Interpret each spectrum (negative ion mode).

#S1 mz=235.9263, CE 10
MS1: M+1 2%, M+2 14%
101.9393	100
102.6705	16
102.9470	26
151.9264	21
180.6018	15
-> Likely inorganic or metal-containing ion. Estimated probability 0.80. Elutes at 5.3 min.

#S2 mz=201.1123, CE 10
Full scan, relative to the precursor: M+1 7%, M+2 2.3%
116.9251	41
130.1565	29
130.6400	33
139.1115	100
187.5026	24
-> Ion formula probably C10H17O4-. Much of the strong signal is not assigned to this ion. Elutes at 5.5 min.

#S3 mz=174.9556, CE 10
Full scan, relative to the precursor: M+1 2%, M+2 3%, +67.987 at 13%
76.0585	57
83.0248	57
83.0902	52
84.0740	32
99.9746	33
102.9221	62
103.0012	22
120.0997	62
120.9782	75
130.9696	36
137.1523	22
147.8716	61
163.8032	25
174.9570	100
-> Ion formula probably CH5O6P2-. Much of the strong signal is not assigned to this ion. Elutes at 5.5 min.

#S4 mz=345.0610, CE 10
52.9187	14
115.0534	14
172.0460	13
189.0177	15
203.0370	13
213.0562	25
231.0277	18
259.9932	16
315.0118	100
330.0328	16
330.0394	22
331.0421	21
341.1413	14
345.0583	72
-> Ion formula probably C17H13O8-. Elutes at 5.7 min.

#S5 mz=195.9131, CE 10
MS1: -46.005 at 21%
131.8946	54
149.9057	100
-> Reads as iron adduct ion (FeC2H4O5S-). Estimated probability 0.62. Elutes at 5.8 min.

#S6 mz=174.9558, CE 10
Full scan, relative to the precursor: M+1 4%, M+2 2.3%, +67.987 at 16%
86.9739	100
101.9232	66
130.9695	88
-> Likely inorganic or metal-containing ion. This scan alone may not settle the call. Estimated probability 0.75. Elutes at 6.0 min.

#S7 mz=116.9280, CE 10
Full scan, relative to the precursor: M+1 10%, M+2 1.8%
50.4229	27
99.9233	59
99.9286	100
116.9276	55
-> Likely inorganic or metal-containing ion. This scan alone may not settle the call. Estimated probability 0.78. Elutes at 6.2 min.

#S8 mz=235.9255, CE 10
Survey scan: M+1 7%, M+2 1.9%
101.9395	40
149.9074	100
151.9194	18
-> Likely inorganic or metal-containing ion. This scan alone may not settle the call. Estimated probability 0.78. Elutes at 6.2 min.

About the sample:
Instrument: Waters SYNAPT G2-S
